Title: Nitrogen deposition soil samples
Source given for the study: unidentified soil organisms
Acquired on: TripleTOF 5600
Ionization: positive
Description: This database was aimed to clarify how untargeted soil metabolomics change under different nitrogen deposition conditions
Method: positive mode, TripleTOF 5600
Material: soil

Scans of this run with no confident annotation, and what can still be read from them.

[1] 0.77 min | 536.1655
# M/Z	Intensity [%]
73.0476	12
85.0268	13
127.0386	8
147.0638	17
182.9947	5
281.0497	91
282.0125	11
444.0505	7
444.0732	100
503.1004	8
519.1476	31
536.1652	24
Likely siloxane background ion. A better scan would help confirm this.

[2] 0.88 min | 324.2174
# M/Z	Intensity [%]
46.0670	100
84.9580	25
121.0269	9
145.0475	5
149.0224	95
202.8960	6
The ion is C18H30NO4+. Some main peaks are unassigned, so the spectrum may be mixed.

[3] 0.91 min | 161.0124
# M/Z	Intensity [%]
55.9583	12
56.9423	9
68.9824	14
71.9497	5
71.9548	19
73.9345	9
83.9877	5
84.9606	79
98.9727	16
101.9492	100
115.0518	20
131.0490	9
Likely inorganic or metal-containing ion.

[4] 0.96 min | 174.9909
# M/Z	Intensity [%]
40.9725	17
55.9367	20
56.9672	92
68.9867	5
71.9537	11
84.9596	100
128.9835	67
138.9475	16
Likely inorganic or metal-containing ion.

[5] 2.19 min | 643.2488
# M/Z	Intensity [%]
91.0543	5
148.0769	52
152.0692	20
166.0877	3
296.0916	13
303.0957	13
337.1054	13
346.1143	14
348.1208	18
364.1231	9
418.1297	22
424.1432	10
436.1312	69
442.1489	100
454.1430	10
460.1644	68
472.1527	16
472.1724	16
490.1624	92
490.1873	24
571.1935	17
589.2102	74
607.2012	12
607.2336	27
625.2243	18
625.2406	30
Precursor loses H2O to 625.2406. Ranked ion formulas (unconfirmed): C32H39N2O12+, score 0.61. The first would be C32H38N2O12 as [M+H]+. If C32H39N2O12+: main product ions: 625.2406 C32H37N2O11+, 607.2336 C32H35N2O10+, 571.1935 C28H31N2O11+, 442.1489 C23H24NO8+, 424.1432 C16H26NO12+, 418.1297 C24H20NO6+, 364.1231 C14H22NO10+, 348.1208 C21H18NO4+, 346.1143 C14H20NO9+, 303.0957 C15H15N2O5+, 296.0916 C17H14NO4+, 152.0692 C8H10NO2+, 148.0769 C9H10NO+, 91.0543 C7H7+. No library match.

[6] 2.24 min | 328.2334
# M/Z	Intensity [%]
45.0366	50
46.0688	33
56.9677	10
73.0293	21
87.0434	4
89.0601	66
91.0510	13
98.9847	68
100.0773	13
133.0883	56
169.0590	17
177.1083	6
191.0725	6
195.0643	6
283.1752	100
Tentative composition C14H34NO7+.
Peaks:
  m/z 73.0293 C3H5O2+
  m/z 87.0434 C4H7O2+
  m/z 89.0601 C4H9O2+
  m/z 283.1752 C12H27O7+

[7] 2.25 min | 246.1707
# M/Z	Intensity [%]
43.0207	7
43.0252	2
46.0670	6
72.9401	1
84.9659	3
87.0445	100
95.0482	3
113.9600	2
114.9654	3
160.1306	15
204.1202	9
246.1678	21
Low-mass fragments fit 87.0445 C4H7O2+. Ranked ion formulas (unconfirmed): C12H24NO4+, score 0.36. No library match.

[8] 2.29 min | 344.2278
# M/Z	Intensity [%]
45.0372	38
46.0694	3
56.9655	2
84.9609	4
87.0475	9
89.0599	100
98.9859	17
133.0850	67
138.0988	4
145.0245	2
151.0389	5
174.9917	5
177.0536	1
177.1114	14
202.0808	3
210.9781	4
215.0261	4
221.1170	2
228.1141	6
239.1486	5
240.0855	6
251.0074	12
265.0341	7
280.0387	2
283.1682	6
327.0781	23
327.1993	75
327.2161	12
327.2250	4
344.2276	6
[M+NH4]+ of C14H30O8; best candidate, uncertain: heptaethylene glycol, OCCOCCOCCOCCOCCOCCOCCO. A better scan would help confirm this.
Peaks:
  m/z 89.0599 C4H9O2+
  m/z 133.0850 C6H13O3+
  m/z 151.0389 C8H7O3+
  m/z 177.1114 C8H17O4+
  m/z 239.1486 C10H23O6+
  m/z 327.1993 C14H31O8+
  m/z 344.2276 precursor
Candidates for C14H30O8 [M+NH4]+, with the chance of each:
  heptaethylene glycol, OCCOCCOCCOCCOCCOCCOCCO, p=0.64
  something else, p=0.36
